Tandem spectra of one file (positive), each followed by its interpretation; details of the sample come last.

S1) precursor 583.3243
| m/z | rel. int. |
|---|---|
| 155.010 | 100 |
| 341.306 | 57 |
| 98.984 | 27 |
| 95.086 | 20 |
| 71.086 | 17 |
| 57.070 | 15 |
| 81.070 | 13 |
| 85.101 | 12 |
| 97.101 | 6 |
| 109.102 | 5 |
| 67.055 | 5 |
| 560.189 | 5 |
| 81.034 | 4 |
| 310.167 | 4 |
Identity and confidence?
Likely the lipid LPI 18:0 (C27H53O12P, [M+H-H2O]+). (p = 0.82). Eluted at 403 s.
Peak assignments: 57.070 = C4H9+; 67.055 = C5H7+; 71.086 = C5H11+; 81.034 = C5H5O+; 81.070 = C6H9+; 85.101 = C6H13+; 95.086 = C7H11+; 97.101 = C7H13+; 98.984 = H4O4P+; 109.102 = C8H13+; 155.010 = C3H8O5P+; 341.306 = C21H41O3+

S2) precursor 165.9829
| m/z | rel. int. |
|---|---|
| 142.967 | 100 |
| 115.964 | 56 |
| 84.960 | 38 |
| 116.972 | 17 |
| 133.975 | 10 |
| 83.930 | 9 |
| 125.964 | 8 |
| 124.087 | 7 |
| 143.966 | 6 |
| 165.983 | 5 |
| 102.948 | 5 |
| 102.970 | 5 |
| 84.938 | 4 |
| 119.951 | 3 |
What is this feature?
Reads as inorganic or metal-containing ion. (p = 0.80). Eluted at 393 s.

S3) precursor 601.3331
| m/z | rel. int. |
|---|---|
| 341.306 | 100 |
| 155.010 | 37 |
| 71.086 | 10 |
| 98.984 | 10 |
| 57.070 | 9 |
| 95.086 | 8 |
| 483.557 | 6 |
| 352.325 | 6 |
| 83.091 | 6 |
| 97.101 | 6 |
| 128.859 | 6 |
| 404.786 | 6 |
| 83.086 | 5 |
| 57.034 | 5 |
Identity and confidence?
Likely the lipid LPI 18:0 (C27H53O12P, [M+H]+). (p = 0.76). Eluted at 407 s.
Peak assignments: 57.034 = C3H5O+; 57.070 = C4H9+; 71.086 = C5H11+; 83.086 = C6H11+; 95.086 = C7H11+; 97.101 = C7H13+; 98.984 = H4O4P+; 155.010 = C3H8O5P+; 341.306 = C21H41O3+

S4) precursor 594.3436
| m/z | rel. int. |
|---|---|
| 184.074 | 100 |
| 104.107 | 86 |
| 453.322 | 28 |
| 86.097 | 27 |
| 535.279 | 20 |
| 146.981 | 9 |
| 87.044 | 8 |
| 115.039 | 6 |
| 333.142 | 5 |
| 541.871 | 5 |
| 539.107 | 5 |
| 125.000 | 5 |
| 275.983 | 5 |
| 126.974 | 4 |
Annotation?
Best ion formula, uncertain: C28H53NO10P+. This scan alone may not settle the call. (p = 0.61). Eluted at 391 s.
Peak assignments: 86.097 = C5H12N+; 87.044 = C4H7O2+; 104.107 = C5H14NO+; 115.039 = C5H7O3+; 125.000 = C2H6O4P+; 184.074 = C5H15NO4P+; 453.322 = C26H45O6+

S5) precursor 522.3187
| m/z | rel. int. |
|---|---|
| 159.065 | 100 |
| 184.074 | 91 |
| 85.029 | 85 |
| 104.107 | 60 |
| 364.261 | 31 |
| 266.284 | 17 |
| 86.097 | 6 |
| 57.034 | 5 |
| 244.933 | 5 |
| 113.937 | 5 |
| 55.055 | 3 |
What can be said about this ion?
A weak lead: PE O-20:2;O, C25H48NO8P, [M+H]+. (p = 0.91). Eluted at 399 s.
Peak assignments: 57.034 = C3H5O+; 85.029 = C4H5O2+; 86.097 = C5H12N+; 104.107 = C5H14NO+; 159.065 = C7H11O4+; 184.074 = C5H15NO4P+; 266.284 = C18H36N+; 364.261 = C18H39NO4P+

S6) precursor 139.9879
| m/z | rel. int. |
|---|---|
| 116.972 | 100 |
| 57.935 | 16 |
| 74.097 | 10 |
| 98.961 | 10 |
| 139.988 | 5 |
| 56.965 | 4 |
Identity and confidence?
Reads as inorganic or metal-containing ion. This scan alone may not settle the call. (p = 0.78). Eluted at 399 s.

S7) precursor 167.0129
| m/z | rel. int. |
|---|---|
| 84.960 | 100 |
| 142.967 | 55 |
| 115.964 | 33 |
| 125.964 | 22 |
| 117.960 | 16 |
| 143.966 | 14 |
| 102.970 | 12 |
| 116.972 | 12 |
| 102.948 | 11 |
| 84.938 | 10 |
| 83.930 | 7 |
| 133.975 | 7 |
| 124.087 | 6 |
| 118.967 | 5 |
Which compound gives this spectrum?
Reads as inorganic or metal-containing ion. (p = 0.80). Eluted at 401 s.

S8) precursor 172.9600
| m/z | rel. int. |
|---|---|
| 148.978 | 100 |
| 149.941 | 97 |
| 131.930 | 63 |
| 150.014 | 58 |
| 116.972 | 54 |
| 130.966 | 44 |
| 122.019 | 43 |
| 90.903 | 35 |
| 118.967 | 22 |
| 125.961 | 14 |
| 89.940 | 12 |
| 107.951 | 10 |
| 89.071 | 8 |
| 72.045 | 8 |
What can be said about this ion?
Reads as inorganic or metal-containing ion. (p = 0.80). Eluted at 395 s.

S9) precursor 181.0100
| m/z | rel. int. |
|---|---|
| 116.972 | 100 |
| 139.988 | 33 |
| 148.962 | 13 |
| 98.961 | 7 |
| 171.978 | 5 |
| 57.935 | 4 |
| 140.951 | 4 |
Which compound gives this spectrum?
Reads as inorganic or metal-containing ion. (p = 0.80). Eluted at 401 s.

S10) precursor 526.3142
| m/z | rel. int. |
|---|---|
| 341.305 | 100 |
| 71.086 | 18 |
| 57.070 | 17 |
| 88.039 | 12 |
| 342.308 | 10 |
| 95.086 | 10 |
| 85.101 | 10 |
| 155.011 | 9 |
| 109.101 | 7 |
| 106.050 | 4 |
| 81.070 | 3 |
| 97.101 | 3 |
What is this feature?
Likely the lipid LPS 18:0 (C24H48NO9P, [M+H]+). (p = 0.73). Eluted at 398 s.
Peak assignments: 57.070 = C4H9+; 71.086 = C5H11+; 85.101 = C6H13+; 88.039 = C3H6NO2+; 95.086 = C7H11+; 109.101 = C8H13+; 155.011 = C3H8O5P+; 341.305 = C21H41O3+

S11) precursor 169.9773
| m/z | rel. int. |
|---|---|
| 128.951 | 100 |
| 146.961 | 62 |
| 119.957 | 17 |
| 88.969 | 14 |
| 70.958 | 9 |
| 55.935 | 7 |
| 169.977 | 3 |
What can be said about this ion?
Reads as inorganic or metal-containing ion. (p = 0.80). Eluted at 397 s.

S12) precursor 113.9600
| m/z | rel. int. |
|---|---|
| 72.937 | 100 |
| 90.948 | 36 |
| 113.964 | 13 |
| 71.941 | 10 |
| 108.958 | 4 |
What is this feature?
Reads as inorganic or metal-containing ion. (p = 0.80). Eluted at 393 s.

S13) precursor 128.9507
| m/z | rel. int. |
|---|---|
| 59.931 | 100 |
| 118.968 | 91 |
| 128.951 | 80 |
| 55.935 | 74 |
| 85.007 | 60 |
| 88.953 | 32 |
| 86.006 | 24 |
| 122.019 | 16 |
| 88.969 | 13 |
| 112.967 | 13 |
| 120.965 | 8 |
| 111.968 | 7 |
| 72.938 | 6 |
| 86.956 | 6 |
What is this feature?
Reads as inorganic or metal-containing ion. (p = 0.80). Eluted at 397 s.

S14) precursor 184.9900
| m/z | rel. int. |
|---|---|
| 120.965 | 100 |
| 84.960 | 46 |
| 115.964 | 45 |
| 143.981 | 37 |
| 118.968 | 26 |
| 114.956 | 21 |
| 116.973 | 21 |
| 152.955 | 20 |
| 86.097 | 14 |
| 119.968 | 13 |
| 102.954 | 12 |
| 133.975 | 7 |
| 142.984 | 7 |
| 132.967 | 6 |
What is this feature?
Reads as inorganic or metal-containing ion. (p = 0.80). Eluted at 406 s.

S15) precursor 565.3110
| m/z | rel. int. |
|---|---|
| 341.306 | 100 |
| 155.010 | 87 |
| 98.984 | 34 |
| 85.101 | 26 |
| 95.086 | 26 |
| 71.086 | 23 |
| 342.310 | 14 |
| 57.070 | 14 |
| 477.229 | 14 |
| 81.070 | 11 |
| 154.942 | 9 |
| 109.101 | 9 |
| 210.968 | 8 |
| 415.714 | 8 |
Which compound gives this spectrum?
Likely the lipid LPI 18:0 (C27H53O12P, [M+H-2H2O]+). (p = 0.72). Eluted at 408 s.
Peak assignments: 57.070 = C4H9+; 71.086 = C5H11+; 81.070 = C6H9+; 85.101 = C6H13+; 95.086 = C7H11+; 98.984 = H4O4P+; 109.101 = C8H13+; 155.010 = C3H8O5P+; 341.306 = C21H41O3+

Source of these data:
Sample origin: Mus musculus
MS platform: Q Exactive
Preparation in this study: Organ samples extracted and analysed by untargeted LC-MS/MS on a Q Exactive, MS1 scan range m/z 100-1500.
Sex: female
Project: ABX 3D Mouse Plates 22-28
Tags: 3DMouse
Accession: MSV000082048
